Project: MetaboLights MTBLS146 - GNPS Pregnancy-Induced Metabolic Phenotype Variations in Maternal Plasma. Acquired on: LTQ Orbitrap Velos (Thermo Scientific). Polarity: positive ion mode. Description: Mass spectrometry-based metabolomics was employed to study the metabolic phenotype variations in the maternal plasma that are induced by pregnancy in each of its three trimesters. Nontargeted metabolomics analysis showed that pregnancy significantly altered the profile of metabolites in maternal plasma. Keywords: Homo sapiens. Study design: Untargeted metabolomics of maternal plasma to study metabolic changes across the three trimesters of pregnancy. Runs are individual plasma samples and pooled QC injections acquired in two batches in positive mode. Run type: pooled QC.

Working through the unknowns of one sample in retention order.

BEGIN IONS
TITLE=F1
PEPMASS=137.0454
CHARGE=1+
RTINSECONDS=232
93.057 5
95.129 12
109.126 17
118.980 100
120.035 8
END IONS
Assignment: Best ion formula, uncertain: C4H9O5+. A better scan would help confirm this. Much of the strong signal is not assigned to this ion.

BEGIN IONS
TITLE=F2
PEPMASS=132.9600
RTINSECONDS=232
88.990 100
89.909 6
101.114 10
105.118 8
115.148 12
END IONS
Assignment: Likely inorganic or metal-containing ion. A better scan would help confirm this.

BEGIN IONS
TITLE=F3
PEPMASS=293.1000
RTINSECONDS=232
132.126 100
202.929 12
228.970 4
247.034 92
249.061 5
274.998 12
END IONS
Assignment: Best ion formula, uncertain: C10H17N2O8+. This ion alone may not settle the call.

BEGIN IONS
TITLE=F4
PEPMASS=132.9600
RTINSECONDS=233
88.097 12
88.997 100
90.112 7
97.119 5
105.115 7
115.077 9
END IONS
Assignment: Likely inorganic or metal-containing ion. A better scan would help confirm this.

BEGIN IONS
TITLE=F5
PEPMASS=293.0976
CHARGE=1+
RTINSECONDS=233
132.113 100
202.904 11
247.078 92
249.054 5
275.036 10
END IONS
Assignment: Best ion formula, uncertain: C10H17N2O8+. This ion alone may not settle the call. Much of the strong signal is not assigned to this ion.

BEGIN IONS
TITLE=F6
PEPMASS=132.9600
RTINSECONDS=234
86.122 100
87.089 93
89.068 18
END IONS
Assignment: Likely inorganic or metal-containing ion. A better scan would help confirm this.

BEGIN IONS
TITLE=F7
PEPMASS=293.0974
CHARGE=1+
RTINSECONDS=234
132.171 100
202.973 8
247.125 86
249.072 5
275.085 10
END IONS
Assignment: Likely metal adduct ion. A better scan would help confirm this.

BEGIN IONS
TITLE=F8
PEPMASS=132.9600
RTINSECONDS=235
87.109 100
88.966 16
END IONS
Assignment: Likely inorganic or metal-containing ion. A better scan would help confirm this.

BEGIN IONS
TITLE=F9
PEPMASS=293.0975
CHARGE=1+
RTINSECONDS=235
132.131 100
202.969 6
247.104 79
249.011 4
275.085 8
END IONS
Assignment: Likely metal adduct ion. A better scan would help confirm this.

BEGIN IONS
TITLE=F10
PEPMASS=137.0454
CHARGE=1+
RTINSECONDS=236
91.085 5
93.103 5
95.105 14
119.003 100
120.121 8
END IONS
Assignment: Best ion formula, uncertain: C5H5N4O+. A better scan would help confirm this. Much of the strong signal is not assigned to this ion.

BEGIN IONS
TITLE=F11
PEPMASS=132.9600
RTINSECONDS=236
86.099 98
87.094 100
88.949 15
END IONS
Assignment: Likely inorganic or metal-containing ion. A better scan would help confirm this.

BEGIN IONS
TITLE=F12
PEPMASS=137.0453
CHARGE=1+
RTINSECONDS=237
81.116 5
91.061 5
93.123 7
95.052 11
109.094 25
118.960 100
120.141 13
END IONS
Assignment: Best ion formula, uncertain: C5H5N4O+. A better scan would help confirm this. Much of the strong signal is not assigned to this ion.

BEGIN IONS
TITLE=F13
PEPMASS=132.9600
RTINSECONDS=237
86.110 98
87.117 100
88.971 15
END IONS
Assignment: Likely inorganic or metal-containing ion. A better scan would help confirm this.

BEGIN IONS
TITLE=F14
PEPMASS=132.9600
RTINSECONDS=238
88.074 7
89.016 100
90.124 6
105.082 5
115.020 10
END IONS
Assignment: Likely inorganic or metal-containing ion. A better scan would help confirm this.

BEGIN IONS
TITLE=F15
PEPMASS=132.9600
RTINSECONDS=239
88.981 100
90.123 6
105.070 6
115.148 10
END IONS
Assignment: Likely inorganic or metal-containing ion. A better scan would help confirm this.

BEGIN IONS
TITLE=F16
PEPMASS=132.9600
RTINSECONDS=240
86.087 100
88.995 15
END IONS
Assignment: Likely inorganic or metal-containing ion. A better scan would help confirm this.

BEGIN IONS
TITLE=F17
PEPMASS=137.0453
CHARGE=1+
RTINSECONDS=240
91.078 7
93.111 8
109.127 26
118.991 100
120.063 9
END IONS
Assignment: Best ion formula, uncertain: C5H5N4O+. A better scan would help confirm this. Much of the strong signal is not assigned to this ion.

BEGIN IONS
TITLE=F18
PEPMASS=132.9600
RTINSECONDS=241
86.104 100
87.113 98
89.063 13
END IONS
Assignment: Likely inorganic or metal-containing ion. A better scan would help confirm this.

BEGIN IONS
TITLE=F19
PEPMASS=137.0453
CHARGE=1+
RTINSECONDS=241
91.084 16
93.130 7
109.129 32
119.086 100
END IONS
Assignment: Best ion formula, uncertain: C4H9O5+. A better scan would help confirm this. Much of the strong signal is not assigned to this ion.

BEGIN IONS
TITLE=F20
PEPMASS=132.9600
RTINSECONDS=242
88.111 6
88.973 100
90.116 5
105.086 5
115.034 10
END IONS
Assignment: Likely inorganic or metal-containing ion. A better scan would help confirm this.

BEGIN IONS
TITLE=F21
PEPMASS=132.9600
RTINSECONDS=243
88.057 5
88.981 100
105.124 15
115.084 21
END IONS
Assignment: Likely inorganic or metal-containing ion. A better scan would help confirm this.

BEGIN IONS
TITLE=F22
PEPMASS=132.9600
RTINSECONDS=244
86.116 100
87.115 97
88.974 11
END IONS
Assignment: Likely inorganic or metal-containing ion. A better scan would help confirm this.

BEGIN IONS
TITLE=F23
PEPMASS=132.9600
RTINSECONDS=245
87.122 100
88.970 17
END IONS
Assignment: Likely inorganic or metal-containing ion. A better scan would help confirm this.

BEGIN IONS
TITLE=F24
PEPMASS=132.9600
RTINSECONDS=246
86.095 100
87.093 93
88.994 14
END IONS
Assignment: Likely inorganic or metal-containing ion. A better scan would help confirm this.

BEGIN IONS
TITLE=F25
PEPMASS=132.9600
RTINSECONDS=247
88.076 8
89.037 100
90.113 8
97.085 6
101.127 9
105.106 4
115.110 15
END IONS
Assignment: Likely inorganic or metal-containing ion. A better scan would help confirm this.

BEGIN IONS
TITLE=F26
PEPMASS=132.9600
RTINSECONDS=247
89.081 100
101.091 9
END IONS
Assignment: Likely inorganic or metal-containing ion. A better scan would help confirm this.

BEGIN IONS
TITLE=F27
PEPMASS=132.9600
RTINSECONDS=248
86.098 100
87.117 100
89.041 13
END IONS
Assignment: Likely inorganic or metal-containing ion. A better scan would help confirm this.

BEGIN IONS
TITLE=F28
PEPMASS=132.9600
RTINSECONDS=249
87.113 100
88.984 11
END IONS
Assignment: Likely inorganic or metal-containing ion. A better scan would help confirm this.

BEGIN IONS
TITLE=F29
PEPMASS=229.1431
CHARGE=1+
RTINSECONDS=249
83.106 5
111.096 6
129.081 32
142.125 14
147.068 38
193.129 10
211.132 100 C12H19O3+ loss of H2O
END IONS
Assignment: Best ion formula, uncertain: C12H21O4+. A better scan would help confirm this.

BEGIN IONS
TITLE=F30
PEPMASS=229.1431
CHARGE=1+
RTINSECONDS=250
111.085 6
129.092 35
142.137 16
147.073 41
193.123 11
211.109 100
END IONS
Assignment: Best ion formula, uncertain: C12H21O4+. A better scan would help confirm this. Much of the strong signal is not assigned to this ion.

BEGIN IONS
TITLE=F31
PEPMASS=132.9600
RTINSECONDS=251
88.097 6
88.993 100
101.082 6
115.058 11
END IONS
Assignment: Likely inorganic or metal-containing ion. A better scan would help confirm this.

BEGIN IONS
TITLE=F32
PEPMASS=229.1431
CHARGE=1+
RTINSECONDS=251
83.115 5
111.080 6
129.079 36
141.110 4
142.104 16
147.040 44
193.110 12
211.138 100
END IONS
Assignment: Best ion formula, uncertain: C12H21O4+. A better scan would help confirm this. Much of the strong signal is not assigned to this ion.

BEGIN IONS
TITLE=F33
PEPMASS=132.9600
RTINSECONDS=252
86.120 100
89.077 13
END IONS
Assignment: Likely inorganic or metal-containing ion. A better scan would help confirm this.

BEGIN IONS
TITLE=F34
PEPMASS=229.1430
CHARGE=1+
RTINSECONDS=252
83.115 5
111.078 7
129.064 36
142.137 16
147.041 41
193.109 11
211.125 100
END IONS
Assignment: Best ion formula, uncertain: C12H21O4+. A better scan would help confirm this. Much of the strong signal is not assigned to this ion.
